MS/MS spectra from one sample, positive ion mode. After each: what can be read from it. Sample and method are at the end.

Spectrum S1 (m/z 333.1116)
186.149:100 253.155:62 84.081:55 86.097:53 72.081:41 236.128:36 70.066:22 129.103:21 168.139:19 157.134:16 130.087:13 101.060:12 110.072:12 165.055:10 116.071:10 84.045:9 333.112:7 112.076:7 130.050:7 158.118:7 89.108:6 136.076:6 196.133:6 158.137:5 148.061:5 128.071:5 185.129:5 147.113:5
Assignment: Tentative formulas, best first: C13H21N2O6S+ (96% of fragment height). The first would be C13H20N2O6S as [M+H]+. Assuming C13H21N2O6S+: fragment formulas: 253.155 C13H21N2O3+, 236.128 C13H18NO3+, 196.133 C11H18NO2+, 186.149 C10H20NO2+, 185.129 C9H17N2O2+, 168.139 C10H18NO+, 165.055 C9H9O3+, 158.118 C8H16NO2+, 157.134 C8H17N2O+, 148.061 C5H10NO4+, 147.113 C6H15N2O2+, 136.076 C8H10NO+, 130.087 C6H12NO2+, 130.050 C5H8NO3+, 129.103 C6H13N2O+, 128.071 C6H10NO2+, 116.071 C5H10NO2+, 112.076 C6H10NO+, 101.060 C5H9O2+, 89.108 C4H13N2+, 86.097 C5H12N+, 84.081 C5H10N+, 84.045 C4H6NO+, 72.081 C4H10N+, 70.066 C4H8N+. Precursor loses SO3 to 253.155. Eluted at 0.5 min.

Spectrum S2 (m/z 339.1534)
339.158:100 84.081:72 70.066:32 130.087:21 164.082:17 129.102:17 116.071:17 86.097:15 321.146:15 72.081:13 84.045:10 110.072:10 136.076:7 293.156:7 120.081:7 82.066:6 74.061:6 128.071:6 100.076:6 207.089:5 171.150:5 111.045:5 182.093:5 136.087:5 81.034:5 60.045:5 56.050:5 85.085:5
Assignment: By mass alone: 171.150 C9H19N2O+, 136.087 C7H10N3+, 136.076 C8H10NO+, 130.087 C6H12NO2+, 129.102 C6H13N2O+, 120.081 C8H10N+, 116.071 C5H10NO2+, 111.045 C6H7O2+, 100.076 C5H10NO+, 86.097 C5H12N+, 84.081 C5H10N+, 84.045 C4H6NO+, 82.066 C5H8N+, 81.034 C5H5O+, 74.061 C3H8NO+, 72.081 C4H10N+, 70.066 C4H8N+, 60.045 C2H6NO+, 56.050 C3H6N+. Eluted at 0.5 min.

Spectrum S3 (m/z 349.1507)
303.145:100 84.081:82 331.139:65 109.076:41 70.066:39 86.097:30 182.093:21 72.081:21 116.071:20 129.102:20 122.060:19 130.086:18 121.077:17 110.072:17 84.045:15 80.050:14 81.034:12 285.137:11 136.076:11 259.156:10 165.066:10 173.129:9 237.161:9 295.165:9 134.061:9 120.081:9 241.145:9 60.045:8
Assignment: Precursor loses CH2O2 to 303.145. By mass alone: 173.129 C8H17N2O2+, 136.076 C8H10NO+, 122.060 C7H8NO+, 121.077 C7H9N2+, 120.081 C8H10N+, 116.071 C5H10NO2+, 110.072 C5H8N3+, 109.076 C6H9N2+, 86.097 C5H12N+, 84.081 C5H10N+, 84.045 C4H6NO+, 81.034 C5H5O+, 80.050 C5H6N+, 72.081 C4H10N+, 70.066 C4H8N+, 60.045 C2H6NO+. Eluted at 0.5 min.

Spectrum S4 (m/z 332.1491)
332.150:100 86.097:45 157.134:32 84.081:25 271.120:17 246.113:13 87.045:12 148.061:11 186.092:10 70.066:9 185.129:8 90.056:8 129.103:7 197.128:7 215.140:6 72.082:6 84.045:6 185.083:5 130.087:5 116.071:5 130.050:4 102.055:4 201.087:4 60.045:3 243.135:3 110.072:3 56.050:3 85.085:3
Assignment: Best ion formula, uncertain: C18H22NO5+. Confidence 0.53. Eluted at 0.5 min.
Annotated peaks: 56.050 C3H6N+; 60.045 C2H6NO+; 70.066 C4H8N+; 72.082 C4H10N+; 84.045 C4H6NO+; 84.081 C5H10N+; 86.097 C5H12N+; 87.045 C4H7O2+; 90.056 C3H8NO2+; 102.055 C4H8NO2+; 116.071 C5H10NO2+; 130.050 C5H8NO3+; 130.087 C6H12NO2+; 148.061 C5H10NO4+ loss of C13H12O; 185.083 C12H11NO+•; 186.092 C12H12NO+ loss of C6H10O4; 246.113 C14H16NO3+ loss of C4H6O2; 271.120 C16H17NO3+•; 332.150 C18H22NO5+ (precursor)

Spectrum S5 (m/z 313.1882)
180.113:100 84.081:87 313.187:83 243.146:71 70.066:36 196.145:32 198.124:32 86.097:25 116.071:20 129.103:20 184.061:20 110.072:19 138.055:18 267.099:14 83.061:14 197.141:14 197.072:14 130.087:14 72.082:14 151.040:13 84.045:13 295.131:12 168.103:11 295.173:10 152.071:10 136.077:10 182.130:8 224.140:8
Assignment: Ion C14H25N4O4+, likely [M+H]+ of C14H24N4O4; structure open. Confidence 0.71. Eluted at 0.5 min.
Annotated peaks: 70.066 C4H8N+; 72.082 C4H10N+; 83.061 C4H7N2+; 84.045 C4H6NO+; 84.081 C5H10N+; 86.097 C5H12N+; 110.072 C5H8N3+; 116.071 C5H10NO2+ loss of C9H15N3O2; 129.103 C6H13N2O+ loss of C8H12N2O3; 130.087 C6H12NO2+ loss of C8H13N3O2; 136.077 C8H10NO+ loss of C6H15N3O3; 138.055 C7H8NO2+ loss of C7H17N3O2; 151.040 C8H7O3+ loss of C6H18N4O; 152.071 C8H10NO2+ loss of C6H15N3O2; 168.103 C9H14NO2+ loss of C5H11N3O2; 180.113 C9H14N3O+ loss of C5H11NO3; 184.061 C8H10NO4+ loss of C6H15N3; 196.145 C10H18N3O+ loss of C4H7NO3; 197.141 C9H17N4O+ loss of C5H8O3; 198.124 C9H16N3O2+ loss of C5H9NO2; 224.140 C11H18N3O2+ loss of C3H7NO2; 243.146 C10H19N4O3+ loss of C4H6O; 313.187 C14H25N4O4+ (precursor)

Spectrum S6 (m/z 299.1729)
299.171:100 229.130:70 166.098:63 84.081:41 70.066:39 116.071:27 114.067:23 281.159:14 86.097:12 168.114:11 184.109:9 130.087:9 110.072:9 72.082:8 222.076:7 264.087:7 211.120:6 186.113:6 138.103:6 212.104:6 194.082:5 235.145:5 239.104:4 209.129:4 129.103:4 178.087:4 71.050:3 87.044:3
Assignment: Tentative formulas, best first: C13H23N4O4+ (88% of fragment height). By mass alone: 168.114 C8H14N3O+, 166.098 C8H12N3O+, 138.103 C7H12N3+, 130.087 C6H12NO2+, 129.103 C6H13N2O+, 116.071 C5H10NO2+, 114.067 C4H8N3O+, 86.097 C5H12N+, 84.081 C5H10N+, 72.082 C4H10N+, 70.066 C4H8N+. Eluted at 0.6 min.

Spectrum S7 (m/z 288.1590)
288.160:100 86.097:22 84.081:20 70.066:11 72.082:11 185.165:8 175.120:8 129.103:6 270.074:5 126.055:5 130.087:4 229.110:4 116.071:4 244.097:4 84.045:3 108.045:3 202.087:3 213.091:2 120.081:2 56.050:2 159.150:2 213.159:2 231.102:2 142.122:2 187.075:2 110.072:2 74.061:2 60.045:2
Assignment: Ion C17H22NO3+, likely [M+H]+ of C17H21NO3; structure open. Confidence 0.77. Eluted at 0.6 min.
Annotated peaks: 56.050 C3H6N+; 60.045 C2H6NO+; 70.066 C4H8N+; 72.082 C4H10N+; 74.061 C3H8NO+; 84.045 C4H6NO+; 84.081 C5H10N+; 86.097 C5H12N+; 108.045 C6H6NO+ loss of C11H16O2; 116.071 C5H10NO2+ loss of C12H12O; 120.081 C8H10N+ loss of C9H12O3; 126.055 C6H8NO2+ loss of C11H14O; 130.087 C6H12NO2+ loss of C11H10O; 142.122 C8H16NO+ loss of C9H6O2; 187.075 C12H11O2+ loss of C5H11NO; 202.087 C12H12NO2+ loss of C5H10O; 213.091 C14H13O2+ loss of C3H9NO; 229.110 C14H15NO2+•; 231.102 C14H15O3+ loss of C3H7N; 244.097 C14H14NO3+ loss of C3H8; 288.160 C17H22NO3+ (precursor)

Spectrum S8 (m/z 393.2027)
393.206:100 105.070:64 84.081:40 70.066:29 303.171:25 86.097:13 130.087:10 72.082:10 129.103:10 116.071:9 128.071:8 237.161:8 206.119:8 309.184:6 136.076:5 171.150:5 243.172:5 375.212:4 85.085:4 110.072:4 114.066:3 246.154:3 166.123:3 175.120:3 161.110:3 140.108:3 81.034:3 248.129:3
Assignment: Tentative formulas, best first: C20H29N2O6+ (83% of fragment height). By mass alone: 171.150 C9H19N2O+, 166.123 C10H16NO+, 130.087 C6H12NO2+, 129.103 C6H13N2O+, 128.071 C6H10NO2+, 116.071 C5H10NO2+, 114.066 C4H8N3O+, 105.070 C8H9+, 86.097 C5H12N+, 84.081 C5H10N+, 72.082 C4H10N+, 70.066 C4H8N+. Eluted at 0.6 min.

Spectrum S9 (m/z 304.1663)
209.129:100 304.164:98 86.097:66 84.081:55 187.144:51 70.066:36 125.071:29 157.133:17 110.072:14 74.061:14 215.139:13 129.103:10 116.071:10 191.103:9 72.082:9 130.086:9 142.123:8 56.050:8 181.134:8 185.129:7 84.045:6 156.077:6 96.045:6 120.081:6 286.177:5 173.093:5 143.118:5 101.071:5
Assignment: Tentative formulas, best first: C16H22N3O3+ (97% of fragment height). By mass alone: 156.077 C6H10N3O2+, 142.123 C8H16NO+, 130.086 C6H12NO2+, 129.103 C6H13N2O+, 125.071 C6H9N2O+, 120.081 C8H10N+, 116.071 C5H10NO2+, 96.045 C5H6NO+, 86.097 C5H12N+, 84.081 C5H10N+, 84.045 C4H6NO+, 74.061 C3H8NO+, 72.082 C4H10N+, 70.066 C4H8N+, 56.050 C3H6N+. Eluted at 0.6 min.

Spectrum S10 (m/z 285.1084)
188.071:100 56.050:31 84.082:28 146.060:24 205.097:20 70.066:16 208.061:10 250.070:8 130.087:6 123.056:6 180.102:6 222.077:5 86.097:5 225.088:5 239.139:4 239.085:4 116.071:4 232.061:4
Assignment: Best ion formula, uncertain: C12H17N2O6+. A better scan would help confirm this. Confidence 0.84. Eluted at 0.6 min.
Annotated peaks: 56.050 C3H6N+; 70.066 C4H8N+; 84.082 C5H10N+; 86.097 C5H12N+ loss of C7H5NO6; 116.071 C5H10NO2+ loss of C7H7NO4; 123.056 C6H7N2O+ loss of C6H10O5; 130.087 C6H12NO2+ loss of C6H5NO4; 146.060 C9H8NO+ loss of C3H9NO5; 180.102 C10H14NO2+ loss of C2H3NO4; 188.071 C11H10NO2+ loss of CH7NO4; 205.097 C11H13N2O2+ loss of CH4O4; 208.061 C10H10NO4+ loss of C2H7NO2; 222.077 C11H12NO4+ loss of CH5NO2; 225.088 C10H13N2O4+ loss of C2H4O2; 232.061 C12H10NO4+ loss of 2 H2O + NH3

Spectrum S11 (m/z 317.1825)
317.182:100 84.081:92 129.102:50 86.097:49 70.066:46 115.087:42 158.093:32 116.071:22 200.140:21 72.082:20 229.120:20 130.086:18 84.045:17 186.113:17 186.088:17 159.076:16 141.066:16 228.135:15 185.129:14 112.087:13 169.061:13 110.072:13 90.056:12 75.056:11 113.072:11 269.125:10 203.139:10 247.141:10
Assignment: Ion C13H25N4O5+, likely [M+H]+ of C13H24N4O5; structure open. Confidence 0.81. Eluted at 0.6 min.
Annotated peaks: 70.066 C4H8N+; 72.082 C4H10N+; 75.056 C2H7N2O+; 84.045 C4H6NO+; 84.081 C5H10N+; 86.097 C5H12N+; 90.056 C3H8NO2+; 110.072 C5H8N3+; 112.087 C5H10N3+; 113.072 C5H9N2O+; 115.087 C5H11N2O+; 116.071 C5H10NO2+; 129.102 C6H13N2O+ loss of C7H12N2O4; 130.086 C6H12NO2+ loss of C7H13N3O3; 141.066 C6H9N2O2+ loss of C7H16N2O3; 158.093 C6H12N3O2+ loss of C7H13NO3; 159.076 C6H11N2O3+ loss of C7H14N2O2; 169.061 C7H9N2O3+ loss of C6H16N2O2; 185.129 C9H17N2O2+ loss of C4H8N2O3; 186.088 C7H12N3O3+ loss of C6H13NO2; 186.113 C9H16NO3+ loss of C4H9N3O2; 200.140 C9H18N3O2+ loss of C4H7NO3; 203.139 C9H19N2O3+ loss of C4H6N2O2; 228.135 C10H18N3O3+ loss of C3H7NO2; 229.120 C10H17N2O4+ loss of C3H8N2O; 247.141 C9H19N4O4+ loss of C4H6O; 269.125 C11H17N4O4+ loss of C2H8O; 317.182 C13H25N4O5+ (precursor)

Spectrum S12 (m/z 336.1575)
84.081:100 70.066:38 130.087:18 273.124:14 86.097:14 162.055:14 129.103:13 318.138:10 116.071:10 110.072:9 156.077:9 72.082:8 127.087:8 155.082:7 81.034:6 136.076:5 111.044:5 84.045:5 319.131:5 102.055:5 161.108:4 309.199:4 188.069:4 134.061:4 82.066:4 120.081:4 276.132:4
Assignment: Tentative formulas, best first: C13H26N3O5S+ (87% of fragment height). By mass alone: 156.077 C6H10N3O2+, 136.076 C8H10NO+, 130.087 C6H12NO2+, 129.103 C6H13N2O+, 127.087 C6H11N2O+, 116.071 C5H10NO2+, 86.097 C5H12N+, 84.081 C5H10N+, 81.034 C5H5O+, 72.082 C4H10N+, 70.066 C4H8N+. Eluted at 0.6 min.

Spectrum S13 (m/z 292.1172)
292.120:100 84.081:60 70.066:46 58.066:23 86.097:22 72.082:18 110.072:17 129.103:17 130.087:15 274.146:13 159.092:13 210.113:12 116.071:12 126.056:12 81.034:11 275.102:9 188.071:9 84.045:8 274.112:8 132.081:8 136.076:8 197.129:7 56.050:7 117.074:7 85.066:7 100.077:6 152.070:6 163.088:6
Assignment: Best ion formula, uncertain: C15H18NO5+. This spectrum alone may not be enough to confirm it. Confidence 0.55. Eluted at 0.6 min.
Annotated peaks: 56.050 C3H6N+; 58.066 C3H8N+; 70.066 C4H8N+; 72.082 C4H10N+; 81.034 C5H5O+; 84.045 C4H6NO+; 84.081 C5H10N+; 85.066 C5H9O+; 86.097 C5H12N+; 116.071 C5H10NO2+ loss of C10H8O3; 126.056 C6H8NO2+ loss of C9H10O3; 130.087 C6H12NO2+ loss of C9H6O3; 132.081 C9H10N+ loss of C6H8O5; 136.076 C8H10NO+ loss of C7H8O4; 188.071 C11H10NO2+ loss of C4H8O3; 210.113 C11H16NO3+ loss of C4H2O2; 292.120 C15H18NO5+ (precursor)

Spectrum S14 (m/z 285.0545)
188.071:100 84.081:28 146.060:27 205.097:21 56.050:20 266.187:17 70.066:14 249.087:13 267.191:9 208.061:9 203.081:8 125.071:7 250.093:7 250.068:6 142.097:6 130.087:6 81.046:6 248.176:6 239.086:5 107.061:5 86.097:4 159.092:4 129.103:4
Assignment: Tentatively 3-(1H-indol-3-yl)-2-(sulfoamino)propanoic acid, O=C(O)C(Cc1c[nH]c2ccccc12)NS(=O)(=O)O (C11H12N2O5S, [M+H]+). A better scan would help confirm this. Confidence 0.68. Eluted at 0.6 min.
Candidates for C11H12N2O5S [M+H]+, with the chance of each: 3-(1H-indol-3-yl)-2-(sulfoamino)propanoic acid, O=C(O)C(Cc1c[nH]c2ccccc12)NS(=O)(=O)O: 68%; something else: 32%
Annotated peaks: 56.050 C3H6N+; 70.066 C4H8N+; 81.046 C4H5N2+; 84.081 C5H10N+; 107.061 C6H7N2+ loss of C5H6O5S; 125.071 C6H9N2O+ loss of C5H4O4S; 146.060 C9H8NO+ loss of C2H5NO4S; 159.092 C10H11N2+ loss of CH2O5S; 188.071 C11H10NO2+ loss of H3NO3S; 203.081 C11H11N2O2+ loss of H2O3S; 205.097 C11H13N2O2+ loss of SO3; 208.061 C10H10NO4+ loss of CH3NOS

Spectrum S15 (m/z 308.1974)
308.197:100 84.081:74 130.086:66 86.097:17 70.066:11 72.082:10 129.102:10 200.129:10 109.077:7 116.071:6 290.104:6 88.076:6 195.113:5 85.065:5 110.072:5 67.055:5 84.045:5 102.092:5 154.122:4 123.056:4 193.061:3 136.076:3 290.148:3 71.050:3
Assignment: Best ion formula, uncertain: C16H26N3O3+. Confidence 0.82. Eluted at 0.6 min.
Annotated peaks: 67.055 C5H7+; 70.066 C4H8N+; 71.050 C4H7O+; 72.082 C4H10N+; 84.045 C4H6NO+; 84.081 C5H10N+; 85.065 C5H9O+; 86.097 C5H12N+; 88.076 C4H10NO+; 102.092 C5H12NO+; 109.077 C6H9N2+ loss of C10H17NO3; 110.072 C5H8N3+ loss of C11H18O3; 116.071 C5H10NO2+ loss of C11H16N2O; 123.056 C6H7N2O+ loss of C10H19NO2; 129.102 C6H13N2O+ loss of C10H13NO2; 130.086 C6H12NO2+ loss of C10H14N2O; 136.076 C8H10NO+ loss of C8H16N2O2; 154.122 C9H16NO+ loss of C7H10N2O2; 193.061 C9H9N2O3+ loss of C7H17N; 195.113 C10H15N2O2+ loss of C6H11NO; 200.129 C10H18NO3+ loss of C6H8N2; 308.197 C16H26N3O3+ (precursor)

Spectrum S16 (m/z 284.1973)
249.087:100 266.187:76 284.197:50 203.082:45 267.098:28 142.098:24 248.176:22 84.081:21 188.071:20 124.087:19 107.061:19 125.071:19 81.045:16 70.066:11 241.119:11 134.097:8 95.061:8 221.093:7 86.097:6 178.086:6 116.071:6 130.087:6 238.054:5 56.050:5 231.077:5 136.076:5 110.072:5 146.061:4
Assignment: Ion C14H26N3O3+, likely [M+H]+ of C14H25N3O3; structure open. Confidence 0.82. Eluted at 0.6 min.
Candidates for C14H25N3O3 [M+H]+, with the chance of each: O=C(CCCCCCCO)NC(CO)Cc1cnc[nH]1 (in silico): 6%; CCC(O)CCCCC(=O)NC(CO)Cc1cnc[nH]1 (in silico): 5%; something else: 89%
Annotated peaks: 56.050 C3H6N+; 70.066 C4H8N+; 81.045 C4H5N2+; 84.081 C5H10N+; 86.097 C5H12N+ loss of C9H14N2O3; 95.061 C5H7N2+ loss of C9H19NO3; 107.061 C6H7N2+ loss of C8H19NO3; 110.072 C5H8N3+ loss of C9H18O3; 116.071 C5H10NO2+ loss of C9H16N2O; 124.087 C6H10N3+ loss of C8H16O3; 125.071 C6H9N2O+ loss of C8H17NO2; 130.087 C6H12NO2+ loss of C8H14N2O; 134.097 C9H12N+ loss of C5H14N2O3; 136.076 C8H10NO+ loss of C6H16N2O2; 142.098 C6H12N3O+ loss of C8H14O2; 146.061 C9H8NO+ loss of C5H18N2O2; 248.176 C14H22N3O+ loss of 2 H2O; 266.187 C14H24N3O2+ loss of H2O; 284.197 C14H26N3O3+ (precursor)

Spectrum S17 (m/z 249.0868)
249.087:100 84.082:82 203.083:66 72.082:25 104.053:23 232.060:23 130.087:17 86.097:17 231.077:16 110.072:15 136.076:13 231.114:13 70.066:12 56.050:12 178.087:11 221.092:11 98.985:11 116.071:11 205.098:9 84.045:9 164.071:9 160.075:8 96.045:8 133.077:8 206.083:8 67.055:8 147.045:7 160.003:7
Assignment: Composition C12H13N2O4+; not identified further. Eluted at 0.6 min.

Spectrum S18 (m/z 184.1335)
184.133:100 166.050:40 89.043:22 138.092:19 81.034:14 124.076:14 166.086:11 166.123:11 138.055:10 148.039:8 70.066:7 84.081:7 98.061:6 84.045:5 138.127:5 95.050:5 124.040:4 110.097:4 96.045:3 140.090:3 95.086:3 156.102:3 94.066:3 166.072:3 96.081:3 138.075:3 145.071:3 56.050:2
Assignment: Composition C10H18NO2+; not identified further. Confidence 0.94. Eluted at 0.7 min.
Annotated peaks: 56.050 C3H6N+ loss of C7H12O2; 70.066 C4H8N+ loss of C6H10O2; 81.034 C5H5O+ loss of C5H13NO; 84.045 C4H6NO+ loss of C6H12O; 84.081 C5H10N+ loss of C5H8O2; 94.066 C6H8N+ loss of C4H10O2; 95.050 C6H7O+ loss of C4H11NO; 95.086 C7H11+ loss of C3H7NO2; 96.045 C5H6NO+ loss of C5H12O; 96.081 C6H10N+ loss of C4H8O2; 98.061 C5H8NO+ loss of C5H10O; 110.097 C7H12N+ loss of C3H6O2; 124.076 C7H10NO+ loss of C3H8O; 138.092 C8H12NO+ loss of C2H6O; 138.127 C9H16N+ loss of CH2O2; 156.102 C8H14NO2+ loss of C2H4; 166.123 C10H16NO+ loss of H2O; 184.133 C10H18NO2+ (precursor)

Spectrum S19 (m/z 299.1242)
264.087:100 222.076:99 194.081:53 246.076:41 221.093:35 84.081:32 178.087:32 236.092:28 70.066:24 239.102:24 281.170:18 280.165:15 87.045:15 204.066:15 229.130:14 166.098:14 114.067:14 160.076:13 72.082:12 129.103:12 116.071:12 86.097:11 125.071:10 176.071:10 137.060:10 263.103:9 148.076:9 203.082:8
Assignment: Best ion formula, uncertain: C13H19N2O6+. Confidence 0.74. Eluted at 0.7 min.
Candidates for C13H15NO6 [M+NH4]+, with the chance of each: O=C(O)CCc1cc(O)c2n(c1=O)C(C(=O)O)CCC2: 16%; something else: 84%
Annotated peaks: 70.066 C4H8N+; 72.082 C4H10N+; 84.081 C5H10N+; 86.097 C5H12N+; 87.045 C4H7O2+; 116.071 C5H10NO2+ loss of C8H9NO4; 125.071 C6H9N2O+ loss of C7H10O5; 129.103 C6H13N2O+ loss of C7H6O5; 137.060 C8H9O2+ loss of C5H10N2O4; 148.076 C9H10NO+ loss of C4H9NO5; 160.076 C10H10NO+ loss of C3H9NO5; 176.071 C10H10NO2+ loss of C3H9NO4; 178.087 C10H12NO2+ loss of C3H7NO4; 194.081 C10H12NO3+ loss of C3H7NO3; 203.082 C11H11N2O2+ loss of C2H8O4; 204.066 C11H10NO3+ loss of C2H9NO3; 221.093 C11H13N2O3+ loss of C2H6O3; 222.076 C11H12NO4+ loss of C2H7NO2; 236.092 C12H14NO4+ loss of CH5NO2; 239.102 C11H15N2O4+ loss of C2H4O2; 246.076 C13H12NO4+ loss of 2 H2O + NH3; 263.103 C13H15N2O4+ loss of 2 H2O; 264.087 C13H14NO5+ loss of H2O + NH3

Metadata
Sample origin: Homo sapiens
Acquired on: Q Exactive
Sample metadata: clinical group: rheumatoid arthritis; time: visit T1; method: C18 reverse phase, ESI positive, Q Exactive; material: feces; extract: methanol-water (1:1); treatment: anti-inflammatory diet
Dataset: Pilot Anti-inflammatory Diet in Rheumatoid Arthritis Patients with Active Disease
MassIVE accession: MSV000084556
